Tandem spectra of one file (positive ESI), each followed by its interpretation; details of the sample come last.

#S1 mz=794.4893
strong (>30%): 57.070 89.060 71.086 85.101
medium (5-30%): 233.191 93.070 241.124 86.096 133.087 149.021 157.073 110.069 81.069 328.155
Fragments with one fitting formula: 93.070 C7H9+, 89.060 C4H9O2+, 86.096 C5H12N+, 85.101 C6H13+, 81.069 C6H9+, 71.086 C5H11+, 57.070 C4H9+. Observed at 169 s.

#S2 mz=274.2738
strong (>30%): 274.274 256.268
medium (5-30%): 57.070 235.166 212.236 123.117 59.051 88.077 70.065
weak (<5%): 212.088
C16H36NO2+; most likely C16H35NO2 as [M+H]+. No structure assigned. Observed at 171 s.

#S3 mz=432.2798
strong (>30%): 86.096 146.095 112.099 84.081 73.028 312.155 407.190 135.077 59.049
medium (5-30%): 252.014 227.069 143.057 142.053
Ion formula C18H42NO10+; adduct and structure open. This scan alone may not settle the call. Observed at 171 s.

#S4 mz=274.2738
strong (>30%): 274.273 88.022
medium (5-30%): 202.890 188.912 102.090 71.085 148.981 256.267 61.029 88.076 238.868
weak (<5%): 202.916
Ion formula probably C16H36NO2+. Observed at 172 s.

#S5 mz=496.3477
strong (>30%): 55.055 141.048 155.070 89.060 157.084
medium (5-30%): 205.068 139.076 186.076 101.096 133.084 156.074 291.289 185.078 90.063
Ion formula probably C24H50NO9+. This scan alone may not settle the call. Observed at 172 s.

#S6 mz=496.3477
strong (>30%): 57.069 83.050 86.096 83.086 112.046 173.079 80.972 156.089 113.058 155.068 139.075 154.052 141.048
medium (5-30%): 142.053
Ion formula probably C24H50NO9+. Observed at 172 s.

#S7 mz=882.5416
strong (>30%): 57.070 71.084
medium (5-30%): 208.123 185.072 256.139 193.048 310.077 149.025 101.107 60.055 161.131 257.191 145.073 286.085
Fragments with one fitting formula: 101.107 C5H13N2+, 57.070 C4H9+. Observed at 173 s.

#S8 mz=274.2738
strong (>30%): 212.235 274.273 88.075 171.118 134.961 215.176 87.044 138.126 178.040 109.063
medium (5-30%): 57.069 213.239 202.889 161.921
Ion formula probably C16H36NO2+. Observed at 173 s.

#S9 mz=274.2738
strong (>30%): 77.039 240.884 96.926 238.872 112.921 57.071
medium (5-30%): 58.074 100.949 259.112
Ion formula C16H36NO2+; adduct and structure open. Much of the strong signal is not assigned to this ion. Observed at 174 s.

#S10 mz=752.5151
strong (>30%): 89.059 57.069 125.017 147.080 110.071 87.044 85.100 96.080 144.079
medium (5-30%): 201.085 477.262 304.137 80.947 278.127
Ion formula C38H74NO13+; adduct and structure open. Likely class: Benzene and substituted derivatives. This scan alone may not settle the call. Confidence 0.95. Observed at 174 s.
Peak assignments: 57.069 C4H9+; 85.100 C6H13+; 87.044 C4H7O2+; 89.059 C4H9O2+; 147.080 C10H11O+

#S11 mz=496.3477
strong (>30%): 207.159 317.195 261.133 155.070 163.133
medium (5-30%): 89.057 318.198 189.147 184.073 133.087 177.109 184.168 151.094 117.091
C24H50NO9+; most likely C24H46O9 as [M+NH4]+. No structure assigned. This scan alone may not settle the call. Confidence 0.70. Observed at 174 s.
Structure candidates for C24H46O9 [M+NH4]+, most likely first: CCCCOCCOCCOC(=O)CCCOCCCC(=O)OCCOCCOCCCC (0.24); CCCCCCCCOCCOCCOCCOCCOCCOC(=O)CCCCC(=O)O (0.03); not listed (0.73)
Peak assignments: 117.091 C6H13O2+; 155.070 C8H11O3+; 163.133 C8H19O3+; 207.159 C10H23O4+; 261.133 C12H21O6+

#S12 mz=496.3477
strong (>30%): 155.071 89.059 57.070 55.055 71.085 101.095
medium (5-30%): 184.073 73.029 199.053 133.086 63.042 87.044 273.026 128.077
C24H50NO9+; most likely C24H46O9 as [M+NH4]+. No structure assigned. Confidence 0.75. Observed at 174 s.
Structure candidates for C24H46O9 [M+NH4]+, most likely first: CCCCOCCOCCOC(=O)CCCOCCCC(=O)OCCOCCOCCCC (0.38); CCCCCCCCOCCOCCOCCOCCOCCOC(=O)CCCCC(=O)O (0.04); not listed (0.58)
Peak assignments: 55.055 C4H7+; 57.070 C4H9+; 71.085 C5H11+; 73.029 C3H5O2+; 87.044 C4H7O2+; 89.059 C4H9O2+; 101.095 C6H13O+; 133.086 C6H13O3+; 155.071 C8H11O3+

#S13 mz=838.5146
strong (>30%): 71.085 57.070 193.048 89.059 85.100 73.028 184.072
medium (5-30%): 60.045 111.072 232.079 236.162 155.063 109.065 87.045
Fragments with one fitting formula: 87.045 C4H7O2+, 85.100 C6H13+, 73.028 C3H5O2+, 71.085 C5H11+, 60.045 C2H6NO+, 57.070 C4H9+. Observed at 175 s.

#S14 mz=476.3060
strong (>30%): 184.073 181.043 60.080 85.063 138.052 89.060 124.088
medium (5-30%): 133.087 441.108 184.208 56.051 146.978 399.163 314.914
Fragments with one fitting formula: 89.060 C4H9O2+, 60.080 C3H10N+. Observed at 175 s.

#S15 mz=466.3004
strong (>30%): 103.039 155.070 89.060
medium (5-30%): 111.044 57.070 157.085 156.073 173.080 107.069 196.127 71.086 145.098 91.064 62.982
C22H44NO9+; most likely C22H40O9 as [M+NH4]+. No structure assigned. This scan alone may not settle the call. Confidence 0.87. Observed at 176 s.
Peak assignments: 57.070 C4H9+; 71.086 C5H11+; 89.060 C4H9O2+; 103.039 C4H7O3+; 111.044 C6H7O2+; 155.070 C8H11O3+; 157.085 C8H13O3+; 173.080 C8H13O4+

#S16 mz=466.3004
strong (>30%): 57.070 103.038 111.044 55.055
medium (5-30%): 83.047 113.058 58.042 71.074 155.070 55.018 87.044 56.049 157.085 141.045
C22H44NO9+; most likely C22H40O9 as [M+NH4]+. No structure assigned. This scan alone may not settle the call. Confidence 0.87. Observed at 176 s.
Peak assignments: 55.018 C3H3O+; 55.055 C4H7+; 57.070 C4H9+; 87.044 C4H7O2+; 103.038 C4H7O3+; 111.044 C6H7O2+; 155.070 C8H11O3+

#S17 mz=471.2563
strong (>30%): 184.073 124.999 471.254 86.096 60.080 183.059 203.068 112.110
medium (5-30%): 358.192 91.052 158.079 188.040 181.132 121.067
Fragments with one fitting formula: 86.096 C5H12N+. Observed at 176 s.

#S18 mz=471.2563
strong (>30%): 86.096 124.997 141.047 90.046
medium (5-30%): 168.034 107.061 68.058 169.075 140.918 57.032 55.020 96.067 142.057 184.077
Fragments with one fitting formula: 86.096 C5H12N+. Observed at 176 s.

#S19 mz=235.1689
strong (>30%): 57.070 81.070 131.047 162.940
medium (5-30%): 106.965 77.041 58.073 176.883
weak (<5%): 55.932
C15H23O2+; most likely C15H22O2 as [M+H]+. No structure assigned. Confidence 0.78. Observed at 176 s.
Structure candidates for C15H22O2 [M+H]+, most likely first: 3,5-Ditert-butyl-4-hydroxybenzaldehyde, CC(C)(C)c1cc(C=O)cc(C(C)(C)C)c1O (0.17); 3,5-Di-tert-butylsalicylaldehyde, CC(C)(C)c1cc(C=O)c(O)c(C(C)(C)C)c1 (0.04); not listed (0.79)
Peak assignments: 57.070 C4H9+; 81.070 C6H9+

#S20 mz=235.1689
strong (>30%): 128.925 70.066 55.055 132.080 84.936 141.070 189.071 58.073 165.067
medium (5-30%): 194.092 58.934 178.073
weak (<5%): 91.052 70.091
Fragments with one fitting formula: 70.066 C4H8N+, 55.055 C4H7+. Observed at 176 s.

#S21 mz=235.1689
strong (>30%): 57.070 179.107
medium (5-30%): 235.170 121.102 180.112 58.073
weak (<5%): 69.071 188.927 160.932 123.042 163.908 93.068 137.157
[M+H]+ of C15H22O2; a weak lead is 3,5-Ditert-butyl-4-hydroxybenzaldehyde, CC(C)(C)c1cc(C=O)cc(C(C)(C)C)c1O or something close to it. Confidence 0.57. Observed at 177 s.
Structure candidates for C15H22O2 [M+H]+, most likely first: 3,5-Ditert-butyl-4-hydroxybenzaldehyde, CC(C)(C)c1cc(C=O)cc(C(C)(C)C)c1O (0.43); 3,5-Di-tert-butylsalicylaldehyde, CC(C)(C)c1cc(C=O)c(O)c(C(C)(C)C)c1 (0.06); not listed (0.51)
Peak assignments: 57.070 C4H9+; 69.071 C5H9+; 121.102 C9H13+; 179.107 C11H15O2+; 235.170 precursor

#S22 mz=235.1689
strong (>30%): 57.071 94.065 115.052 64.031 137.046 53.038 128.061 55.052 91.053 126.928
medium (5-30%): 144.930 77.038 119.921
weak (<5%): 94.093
Ion formula C15H23O2+; adduct and structure open. Much of the strong signal is not assigned to this ion. Observed at 177 s.

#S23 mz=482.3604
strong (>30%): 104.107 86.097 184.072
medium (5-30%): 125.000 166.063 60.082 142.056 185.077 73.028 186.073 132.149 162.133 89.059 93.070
Probably LPC O-16:0, C24H52NO6P, as [M+H]+. Confidence 0.88. Observed at 177 s.
Peak assignments: 60.082 C3H10N+; 73.028 C3H5O2+; 86.097 C5H12N+; 93.070 C7H9+; 104.107 C5H14NO+; 125.000 C2H6O4P+; 166.063 C5H13NO3P+

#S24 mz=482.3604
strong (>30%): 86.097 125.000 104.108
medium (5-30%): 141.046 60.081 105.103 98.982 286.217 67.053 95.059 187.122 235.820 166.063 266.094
Probably LPC O-16:0, C24H52NO6P, as [M+H]+. This scan alone may not settle the call. Confidence 0.85. Observed at 177 s.
Peak assignments: 60.081 C3H10N+; 86.097 C5H12N+; 125.000 C2H6O4P+; 166.063 C5H13NO3P+

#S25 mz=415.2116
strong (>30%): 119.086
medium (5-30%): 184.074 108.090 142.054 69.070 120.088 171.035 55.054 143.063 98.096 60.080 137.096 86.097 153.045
Fragments with one fitting formula: 119.086 C9H11+, 98.096 C6H12N+, 86.097 C5H12N+, 69.070 C5H9+, 55.054 C4H7+. Observed at 177 s.

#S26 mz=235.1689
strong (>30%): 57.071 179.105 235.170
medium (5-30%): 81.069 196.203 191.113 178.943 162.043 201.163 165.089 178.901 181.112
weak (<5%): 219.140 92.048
C15H23O2+; most likely C15H22O2 as [M+H]+. No structure assigned. Observed at 178 s.

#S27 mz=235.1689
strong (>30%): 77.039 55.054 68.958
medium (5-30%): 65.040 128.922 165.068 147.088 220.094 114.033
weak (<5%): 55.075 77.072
Ion formula probably C15H23O2+. Observed at 178 s.

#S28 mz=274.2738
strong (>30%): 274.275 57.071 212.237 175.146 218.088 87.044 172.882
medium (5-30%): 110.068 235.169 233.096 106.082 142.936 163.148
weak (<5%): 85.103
Ion formula probably C16H36NO2+. Observed at 178 s.

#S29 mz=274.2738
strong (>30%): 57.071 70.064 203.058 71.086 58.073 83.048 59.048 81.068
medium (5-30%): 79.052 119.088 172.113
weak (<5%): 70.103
Ion formula C16H36NO2+; adduct and structure open. Much of the strong signal is not assigned to this ion. Observed at 178 s.

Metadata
Organism or sample type: Tunicata
Instrument: 6545 Q-TOF LC/MS
Preparation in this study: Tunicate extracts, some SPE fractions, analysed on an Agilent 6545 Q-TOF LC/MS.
Method: Agilent 6545 Q-TOF LC/MS
Material: tunicate
Title: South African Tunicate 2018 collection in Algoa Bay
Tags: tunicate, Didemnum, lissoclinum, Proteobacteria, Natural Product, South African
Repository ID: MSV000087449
